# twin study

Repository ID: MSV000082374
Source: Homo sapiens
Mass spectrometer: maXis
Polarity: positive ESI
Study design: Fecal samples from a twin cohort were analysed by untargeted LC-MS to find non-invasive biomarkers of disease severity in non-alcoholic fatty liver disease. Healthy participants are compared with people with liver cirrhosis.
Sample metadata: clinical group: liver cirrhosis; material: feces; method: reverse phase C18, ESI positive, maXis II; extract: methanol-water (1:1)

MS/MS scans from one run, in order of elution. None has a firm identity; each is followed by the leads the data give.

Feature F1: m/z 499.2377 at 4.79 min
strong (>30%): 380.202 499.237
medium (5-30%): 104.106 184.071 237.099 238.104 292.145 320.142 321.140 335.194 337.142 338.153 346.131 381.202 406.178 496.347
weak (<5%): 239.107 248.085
Tentative composition C31H32FN2O3+. Class: Pyrroles. Estimated probability 0.59.
Peak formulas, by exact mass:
104.106 = C5H14NO+
248.085 = C17H11FN+
321.140 = C20H18FN2O+
381.202 = C28H26F+
499.237 = C31H32FN2O3+ precursor
Possible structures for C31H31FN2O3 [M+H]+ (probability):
0.21 CC(C)c1c(C(=O)Nc2ccccc2)c(-c2ccccc2)c(-c2ccc(F)cc2)n1CCCCC(=O)O
0.14 CC(C)c1c(C(=O)Nc2ccccc2)c(-c2ccccc2)c(-c2ccc(F)cc2)n1CCC1OCCO1
0.65 something else

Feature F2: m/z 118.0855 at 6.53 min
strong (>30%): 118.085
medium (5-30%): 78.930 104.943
Tentative composition C5H12NO2+. A better scan would help confirm this.

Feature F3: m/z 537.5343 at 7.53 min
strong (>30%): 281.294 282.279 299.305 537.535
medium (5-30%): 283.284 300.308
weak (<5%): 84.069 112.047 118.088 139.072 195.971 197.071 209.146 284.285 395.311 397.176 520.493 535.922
Tentatively N-[2-(hexadecanoylamino)ethyl]hexadecanamide, CCCCCCCCCCCCCCCC(=O)NCCNC(=O)CCCCCCCCCCCCCCC or a related isomer (C34H68N2O2, [M+H]+). Class: Fatty Acyls. Estimated probability 0.66.
Peak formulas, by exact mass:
281.294 = C18H37N2+
282.279 = C18H36NO+
299.305 = C18H39N2O+
537.535 = C34H69N2O2+ precursor
Possible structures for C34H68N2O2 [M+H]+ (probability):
0.66 N-[2-(hexadecanoylamino)ethyl]hexadecanamide, CCCCCCCCCCCCCCCC(=O)NCCNC(=O)CCCCCCCCCCCCCCC
0.34 something else

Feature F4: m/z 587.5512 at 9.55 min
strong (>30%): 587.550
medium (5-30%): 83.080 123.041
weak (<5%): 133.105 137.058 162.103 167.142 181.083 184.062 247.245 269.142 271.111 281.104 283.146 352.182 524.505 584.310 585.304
Ion formula C36H72N2NaO2+; adduct and structure open. Another ion of the same compound would help confirm this.

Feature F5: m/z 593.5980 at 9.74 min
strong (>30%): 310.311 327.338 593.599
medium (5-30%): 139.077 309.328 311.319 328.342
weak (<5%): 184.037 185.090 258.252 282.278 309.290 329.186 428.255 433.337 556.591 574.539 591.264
[M+H]+ of C38H76N2O2; probably CCCCCCCCCCCCCCCCCC(=O)NCCNC(=O)CCCCCCCCCCCCCCCCC or a near isomer. Estimated probability 0.72.
Peak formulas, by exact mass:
282.278 = C18H36NO+
309.290 = C19H37N2O+
310.311 = C20H40NO+
327.338 = C20H43N2O+
593.599 = C38H77N2O2+ precursor
Possible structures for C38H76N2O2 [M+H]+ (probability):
0.72 CCCCCCCCCCCCCCCCCC(=O)NCCNC(=O)CCCCCCCCCCCCCCCCC
0.28 something else

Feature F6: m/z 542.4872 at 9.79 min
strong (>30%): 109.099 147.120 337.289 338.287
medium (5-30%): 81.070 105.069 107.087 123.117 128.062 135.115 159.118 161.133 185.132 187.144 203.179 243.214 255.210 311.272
Small ions: 123.117 C9H15+, 105.069 C8H9+, 81.070 C6H9+. No formula scored well. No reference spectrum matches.
